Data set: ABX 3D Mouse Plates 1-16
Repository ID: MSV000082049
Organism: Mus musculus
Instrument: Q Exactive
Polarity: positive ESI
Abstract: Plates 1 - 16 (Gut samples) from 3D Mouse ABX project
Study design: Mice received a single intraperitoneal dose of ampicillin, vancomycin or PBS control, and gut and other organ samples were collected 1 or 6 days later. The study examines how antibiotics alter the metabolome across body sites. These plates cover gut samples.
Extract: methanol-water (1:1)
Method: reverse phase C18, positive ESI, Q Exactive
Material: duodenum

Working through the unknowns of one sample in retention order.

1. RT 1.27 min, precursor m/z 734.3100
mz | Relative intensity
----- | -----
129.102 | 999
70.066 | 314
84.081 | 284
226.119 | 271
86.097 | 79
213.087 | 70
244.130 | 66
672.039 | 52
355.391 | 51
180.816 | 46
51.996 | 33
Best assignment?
Low-mass fragments fit 86.097 C5H12N+, 84.081 C5H10N+, 70.066 C4H8N+. Commonly read as 84.081 (lysine or pipecolate immonium), 70.066 (proline immonium), though other structures fit.

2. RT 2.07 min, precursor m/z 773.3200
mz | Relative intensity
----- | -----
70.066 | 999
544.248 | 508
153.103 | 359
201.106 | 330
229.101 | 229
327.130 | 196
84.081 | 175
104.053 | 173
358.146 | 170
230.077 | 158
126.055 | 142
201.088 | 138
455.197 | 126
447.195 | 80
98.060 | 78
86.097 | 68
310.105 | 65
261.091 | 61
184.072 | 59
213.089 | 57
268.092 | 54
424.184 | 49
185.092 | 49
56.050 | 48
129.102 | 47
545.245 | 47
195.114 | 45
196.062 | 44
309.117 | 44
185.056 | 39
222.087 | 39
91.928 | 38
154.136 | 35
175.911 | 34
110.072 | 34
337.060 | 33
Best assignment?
Low-mass fragments fit 153.103 C8H13N2O+, 126.055 C6H8NO2+, 98.060 C5H8NO+, 86.097 C5H12N+, 84.081 C5H10N+, 70.066 C4H8N+. Commonly read as 84.081 (lysine or pipecolate immonium), 70.066 (proline immonium), though other structures fit.

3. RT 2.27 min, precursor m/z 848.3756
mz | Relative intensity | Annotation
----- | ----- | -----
86.097 | 999 | C5H12N+
70.066 | 737 | C4H8N+
72.081 | 168 | C4H10N+
848.369 | 162 | precursor
129.102 | 161 | 
519.255 | 141 | 
84.081 | 138 | C5H10N+
84.045 | 137 | C4H6NO+
215.139 | 130 | C10H19N2O3+
376.198 | 126 | 
377.179 | 125 | 
590.299 | 123 | 
243.135 | 120 | 
102.055 | 118 | C4H8NO2+
171.150 | 101 | C9H19N2O+
272.804 | 94 | 
448.221 | 93 | 
280.127 | 93 | 
258.110 | 92 | 
305.159 | 91 | 
840.485 | 84 | 
110.071 | 83 | C5H8N3+
201.124 | 80 | C9H17N2O3+
87.100 | 77 | 
232.249 | 76 | 
616.437 | 75 | 
87.056 | 71 | C3H7N2O+
74.060 | 70 | C3H8NO+
341.745 | 69 | 
239.941 | 65 | 
Identity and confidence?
Likely formula C35H55N9O14 ([M+Na]+, ion C35H55N9NaO14+). Another ion of the same compound would help confirm this. Estimated probability 0.73.

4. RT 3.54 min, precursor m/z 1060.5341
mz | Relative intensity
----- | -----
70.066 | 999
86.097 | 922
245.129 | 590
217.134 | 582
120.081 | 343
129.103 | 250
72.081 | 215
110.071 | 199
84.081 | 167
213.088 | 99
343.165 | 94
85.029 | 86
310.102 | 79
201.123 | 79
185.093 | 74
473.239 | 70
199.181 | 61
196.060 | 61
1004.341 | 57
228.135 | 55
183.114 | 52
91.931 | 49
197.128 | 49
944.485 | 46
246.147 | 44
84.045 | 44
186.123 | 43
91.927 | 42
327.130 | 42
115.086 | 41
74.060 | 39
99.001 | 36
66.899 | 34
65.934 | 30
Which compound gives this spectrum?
Low-mass fragments fit 120.081 C8H10N+, 110.071 C5H8N3+, 86.097 C5H12N+, 85.029 C4H5O2+, 84.081 C5H10N+, 72.081 C4H10N+, 70.066 C4H8N+. Commonly read as 120.081 (phenylalanine immonium), 110.071 (histidine immonium), 86.097 (leucine or isoleucine immonium), though other structures fit.

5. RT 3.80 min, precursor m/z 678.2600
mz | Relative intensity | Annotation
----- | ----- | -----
86.097 | 999 | C5H12N+
70.066 | 822 | C4H8N+
72.081 | 474 | C4H10N+
120.081 | 360 | C8H10N+
129.103 | 334 | 
84.081 | 330 | C5H10N+
678.260 | 221 | precursor
531.190 | 200 | 
84.045 | 200 | C4H6NO+
102.055 | 176 | C4H8NO2+
110.072 | 140 | C5H8N3+
388.132 | 103 | 
271.073 | 94 | 
434.138 | 93 | 
187.145 | 85 | C9H19N2O2+
215.140 | 80 | 
74.061 | 56 | C3H8NO+
87.100 | 54 | 
159.092 | 48 | C10H11N2+
126.022 | 46 | C2H8NO3S+
56.050 | 45 | C3H6N+
104.053 | 43 | C4H10NS+
201.124 | 42 | C9H17N2O3+
136.076 | 41 | C8H10NO+
217.134 | 41 | C13H17N2O+
227.103 | 37 | 
91.926 | 32 | 
319.132 | 31 | 
91.930 | 30 | 
55.055 | 30 | 
199.109 | 29 | 
155.083 | 28 | 
171.150 | 27 | 
245.130 | 27 | 
147.115 | 24 | 
129.066 | 24 | 
What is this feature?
Likely formula C32H41N5O8S ([M+Na]+, ion C32H41N5NaO8S+). Another ion of the same compound would help confirm this. Estimated probability 0.76.

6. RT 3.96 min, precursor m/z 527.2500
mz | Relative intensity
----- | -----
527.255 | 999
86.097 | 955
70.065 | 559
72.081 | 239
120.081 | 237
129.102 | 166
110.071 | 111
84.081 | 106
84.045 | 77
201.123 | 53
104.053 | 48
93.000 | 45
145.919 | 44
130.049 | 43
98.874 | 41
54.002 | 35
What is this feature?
Low-mass fragments fit 120.081 C8H10N+, 110.071 C5H8N3+, 86.097 C5H12N+, 84.081 C5H10N+, 84.045 C4H6NO+, 72.081 C4H10N+, 70.065 C4H8N+. Commonly read as 120.081 (phenylalanine immonium), 86.097 (leucine or isoleucine immonium), 70.065 (proline immonium), though other structures fit. Ranked ion formulas (unconfirmed): C27H35N4O7+ (77% of fragment height).

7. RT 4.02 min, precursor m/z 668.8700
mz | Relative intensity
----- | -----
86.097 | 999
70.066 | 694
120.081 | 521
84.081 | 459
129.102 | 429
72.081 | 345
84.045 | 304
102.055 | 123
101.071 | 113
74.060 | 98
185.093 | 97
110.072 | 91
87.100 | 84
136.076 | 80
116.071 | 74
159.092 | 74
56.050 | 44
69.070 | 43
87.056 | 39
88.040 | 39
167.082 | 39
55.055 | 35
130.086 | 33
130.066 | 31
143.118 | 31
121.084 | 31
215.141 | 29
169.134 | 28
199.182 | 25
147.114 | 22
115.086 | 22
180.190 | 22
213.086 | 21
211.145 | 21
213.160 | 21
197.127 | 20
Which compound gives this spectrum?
Low-mass fragments fit 159.092 C10H11N2+, 136.076 C8H10NO+, 120.081 C8H10N+, 116.071 C5H10NO2+, 110.072 C5H8N3+, 102.055 C4H8NO2+, 101.071 C4H9N2O+, 86.097 C5H12N+, 84.081 C5H10N+, 84.045 C4H6NO+, 74.060 C3H8NO+, 72.081 C4H10N+, 70.066 C4H8N+. Commonly read as 120.081 (phenylalanine immonium), 86.097 (leucine or isoleucine immonium), 84.081 (lysine or pipecolate immonium), though other structures fit.

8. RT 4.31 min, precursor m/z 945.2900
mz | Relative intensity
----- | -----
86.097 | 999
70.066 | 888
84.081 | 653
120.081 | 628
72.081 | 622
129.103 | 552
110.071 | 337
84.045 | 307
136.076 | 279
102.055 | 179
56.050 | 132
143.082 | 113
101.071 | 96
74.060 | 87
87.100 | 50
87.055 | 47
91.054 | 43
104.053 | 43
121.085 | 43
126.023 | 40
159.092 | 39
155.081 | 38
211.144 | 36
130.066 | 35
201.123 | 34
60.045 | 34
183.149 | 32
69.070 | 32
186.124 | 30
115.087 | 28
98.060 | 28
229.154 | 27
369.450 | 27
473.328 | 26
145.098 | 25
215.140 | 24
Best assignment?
Low-mass fragments fit 143.082 C6H11N2O2+, 136.076 C8H10NO+, 120.081 C8H10N+, 110.071 C5H8N3+, 102.055 C4H8NO2+, 101.071 C4H9N2O+, 86.097 C5H12N+, 84.081 C5H10N+, 84.045 C4H6NO+, 74.060 C3H8NO+, 72.081 C4H10N+, 70.066 C4H8N+, 56.050 C3H6N+. Commonly read as 136.076 (tyrosine immonium), 120.081 (phenylalanine immonium), 110.071 (histidine immonium), though other structures fit.

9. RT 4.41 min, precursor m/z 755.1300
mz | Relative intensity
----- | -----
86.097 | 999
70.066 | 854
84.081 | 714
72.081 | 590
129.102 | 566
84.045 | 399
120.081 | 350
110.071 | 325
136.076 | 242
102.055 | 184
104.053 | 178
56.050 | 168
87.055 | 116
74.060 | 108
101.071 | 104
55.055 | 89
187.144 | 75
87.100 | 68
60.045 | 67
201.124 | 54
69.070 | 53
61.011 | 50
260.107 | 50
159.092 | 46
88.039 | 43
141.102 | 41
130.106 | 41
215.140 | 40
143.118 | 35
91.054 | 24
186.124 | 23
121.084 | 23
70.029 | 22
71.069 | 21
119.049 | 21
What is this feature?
Low-mass fragments fit 136.076 C8H10NO+, 120.081 C8H10N+, 110.071 C5H8N3+, 102.055 C4H8NO2+, 101.071 C4H9N2O+, 87.055 C3H7N2O+, 86.097 C5H12N+, 84.081 C5H10N+, 84.045 C4H6NO+, 74.060 C3H8NO+, 72.081 C4H10N+, 70.066 C4H8N+, 69.070 C5H9+, 60.045 C2H6NO+, 56.050 C3H6N+, 55.055 C4H7+. Commonly read as 136.076 (tyrosine immonium), 120.081 (phenylalanine immonium), 110.071 (histidine immonium), though other structures fit.

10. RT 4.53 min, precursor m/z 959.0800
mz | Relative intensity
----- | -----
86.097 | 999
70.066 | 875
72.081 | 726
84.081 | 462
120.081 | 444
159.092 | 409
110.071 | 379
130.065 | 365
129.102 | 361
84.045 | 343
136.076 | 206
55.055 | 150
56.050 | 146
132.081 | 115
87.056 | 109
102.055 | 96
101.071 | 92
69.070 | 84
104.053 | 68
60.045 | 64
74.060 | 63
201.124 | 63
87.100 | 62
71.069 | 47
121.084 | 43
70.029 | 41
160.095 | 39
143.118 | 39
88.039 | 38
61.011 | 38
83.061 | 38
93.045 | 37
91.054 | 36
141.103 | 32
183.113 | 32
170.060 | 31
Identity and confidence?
Low-mass fragments fit 159.092 C10H11N2+, 136.076 C8H10NO+, 132.081 C9H10N+, 130.065 C9H8N+, 120.081 C8H10N+, 110.071 C5H8N3+, 102.055 C4H8NO2+, 101.071 C4H9N2O+, 87.056 C3H7N2O+, 86.097 C5H12N+, 84.081 C5H10N+, 84.045 C4H6NO+, 74.060 C3H8NO+, 72.081 C4H10N+, 70.066 C4H8N+, 69.070 C5H9+, 60.045 C2H6NO+, 56.050 C3H6N+, 55.055 C4H7+. Commonly read as 159.092 (tryptophan immonium), 136.076 (tyrosine immonium), 130.065 (indole methylene), though other structures fit.

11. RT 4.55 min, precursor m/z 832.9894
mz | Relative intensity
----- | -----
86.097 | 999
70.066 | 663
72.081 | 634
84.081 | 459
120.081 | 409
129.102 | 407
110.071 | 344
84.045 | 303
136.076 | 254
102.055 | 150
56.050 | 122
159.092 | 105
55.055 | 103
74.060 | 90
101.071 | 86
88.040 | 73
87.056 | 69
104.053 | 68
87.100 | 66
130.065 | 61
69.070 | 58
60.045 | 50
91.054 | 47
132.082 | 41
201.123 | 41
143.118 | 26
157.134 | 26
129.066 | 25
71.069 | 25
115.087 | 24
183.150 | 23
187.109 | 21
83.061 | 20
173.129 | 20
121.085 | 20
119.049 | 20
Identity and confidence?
Low-mass fragments fit 159.092 C10H11N2+, 136.076 C8H10NO+, 130.065 C9H8N+, 120.081 C8H10N+, 110.071 C5H8N3+, 102.055 C4H8NO2+, 101.071 C4H9N2O+, 88.040 C3H6NO2+, 87.056 C3H7N2O+, 86.097 C5H12N+, 84.081 C5H10N+, 84.045 C4H6NO+, 74.060 C3H8NO+, 72.081 C4H10N+, 70.066 C4H8N+, 69.070 C5H9+, 56.050 C3H6N+, 55.055 C4H7+. Commonly read as 136.076 (tyrosine immonium), 120.081 (phenylalanine immonium), 110.071 (histidine immonium), though other structures fit.

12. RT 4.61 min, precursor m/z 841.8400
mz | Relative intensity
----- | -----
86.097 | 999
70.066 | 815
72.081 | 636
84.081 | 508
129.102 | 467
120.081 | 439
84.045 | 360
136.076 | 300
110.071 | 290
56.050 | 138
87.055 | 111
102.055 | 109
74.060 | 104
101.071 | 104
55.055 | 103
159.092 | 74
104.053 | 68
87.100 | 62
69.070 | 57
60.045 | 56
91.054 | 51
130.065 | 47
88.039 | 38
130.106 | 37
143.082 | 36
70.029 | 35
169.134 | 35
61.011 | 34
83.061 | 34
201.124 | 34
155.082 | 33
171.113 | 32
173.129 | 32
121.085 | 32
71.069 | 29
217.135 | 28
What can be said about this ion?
Low-mass fragments fit 159.092 C10H11N2+, 136.076 C8H10NO+, 120.081 C8H10N+, 110.071 C5H8N3+, 102.055 C4H8NO2+, 101.071 C4H9N2O+, 91.054 C7H7+, 87.055 C3H7N2O+, 86.097 C5H12N+, 84.081 C5H10N+, 84.045 C4H6NO+, 74.060 C3H8NO+, 72.081 C4H10N+, 70.066 C4H8N+, 69.070 C5H9+, 60.045 C2H6NO+, 56.050 C3H6N+, 55.055 C4H7+. Commonly read as 136.076 (tyrosine immonium), 120.081 (phenylalanine immonium), 110.071 (histidine immonium), though other structures fit.

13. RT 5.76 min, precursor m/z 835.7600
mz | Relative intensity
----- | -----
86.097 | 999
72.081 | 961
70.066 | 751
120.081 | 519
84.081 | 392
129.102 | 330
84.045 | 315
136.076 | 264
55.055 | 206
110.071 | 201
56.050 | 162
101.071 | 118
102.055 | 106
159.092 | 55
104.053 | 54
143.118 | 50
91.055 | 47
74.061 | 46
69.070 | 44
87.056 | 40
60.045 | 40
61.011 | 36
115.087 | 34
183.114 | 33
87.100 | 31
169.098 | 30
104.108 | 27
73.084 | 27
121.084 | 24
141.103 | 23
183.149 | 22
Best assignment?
Low-mass fragments fit 159.092 C10H11N2+, 136.076 C8H10NO+, 120.081 C8H10N+, 110.071 C5H8N3+, 102.055 C4H8NO2+, 101.071 C4H9N2O+, 86.097 C5H12N+, 84.081 C5H10N+, 84.045 C4H6NO+, 72.081 C4H10N+, 70.066 C4H8N+, 56.050 C3H6N+, 55.055 C4H7+. Commonly read as 136.076 (tyrosine immonium), 120.081 (phenylalanine immonium), 110.071 (histidine immonium), though other structures fit.

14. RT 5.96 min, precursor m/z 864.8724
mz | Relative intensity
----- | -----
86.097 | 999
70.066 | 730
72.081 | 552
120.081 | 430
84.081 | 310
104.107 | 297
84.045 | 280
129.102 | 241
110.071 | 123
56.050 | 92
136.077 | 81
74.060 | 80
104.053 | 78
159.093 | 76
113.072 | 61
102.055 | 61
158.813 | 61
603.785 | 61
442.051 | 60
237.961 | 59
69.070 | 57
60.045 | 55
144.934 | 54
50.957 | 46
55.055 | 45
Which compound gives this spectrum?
Low-mass fragments fit 136.077 C8H10NO+, 120.081 C8H10N+, 110.071 C5H8N3+, 104.107 C5H14NO+, 102.055 C4H8NO2+, 86.097 C5H12N+, 84.081 C5H10N+, 84.045 C4H6NO+, 74.060 C3H8NO+, 72.081 C4H10N+, 70.066 C4H8N+, 69.070 C5H9+, 60.045 C2H6NO+, 56.050 C3H6N+. Commonly read as 120.081 (phenylalanine immonium), 104.107 (choline), 86.097 (leucine or isoleucine immonium), though other structures fit.

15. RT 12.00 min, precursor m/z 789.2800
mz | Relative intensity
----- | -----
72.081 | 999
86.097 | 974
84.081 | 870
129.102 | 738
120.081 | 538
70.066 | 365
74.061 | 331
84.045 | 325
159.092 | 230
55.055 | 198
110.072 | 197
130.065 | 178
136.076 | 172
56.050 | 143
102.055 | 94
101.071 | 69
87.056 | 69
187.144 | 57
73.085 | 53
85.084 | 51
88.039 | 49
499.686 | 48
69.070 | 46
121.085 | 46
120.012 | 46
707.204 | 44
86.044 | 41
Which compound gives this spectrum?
Low-mass fragments fit 159.092 C10H11N2+, 136.076 C8H10NO+, 130.065 C9H8N+, 120.081 C8H10N+, 110.072 C5H8N3+, 102.055 C4H8NO2+, 101.071 C4H9N2O+, 87.056 C3H7N2O+, 86.097 C5H12N+, 84.081 C5H10N+, 84.045 C4H6NO+, 74.061 C3H8NO+, 72.081 C4H10N+, 70.066 C4H8N+, 56.050 C3H6N+, 55.055 C4H7+. Commonly read as 159.092 (tryptophan immonium), 136.076 (tyrosine immonium), 130.065 (indole methylene), though other structures fit.

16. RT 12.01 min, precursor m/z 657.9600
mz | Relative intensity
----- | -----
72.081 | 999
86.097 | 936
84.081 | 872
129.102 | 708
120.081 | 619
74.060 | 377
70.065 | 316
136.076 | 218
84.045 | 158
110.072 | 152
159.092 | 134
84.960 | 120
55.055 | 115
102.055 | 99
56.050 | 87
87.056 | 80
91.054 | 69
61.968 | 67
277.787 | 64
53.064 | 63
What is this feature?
Low-mass fragments fit 159.092 C10H11N2+, 136.076 C8H10NO+, 120.081 C8H10N+, 102.055 C4H8NO2+, 91.054 C7H7+, 87.056 C3H7N2O+, 86.097 C5H12N+, 84.081 C5H10N+, 84.045 C4H6NO+, 74.060 C3H8NO+, 72.081 C4H10N+, 70.065 C4H8N+, 56.050 C3H6N+, 55.055 C4H7+. Commonly read as 136.076 (tyrosine immonium), 120.081 (phenylalanine immonium), 86.097 (leucine or isoleucine immonium), though other structures fit.
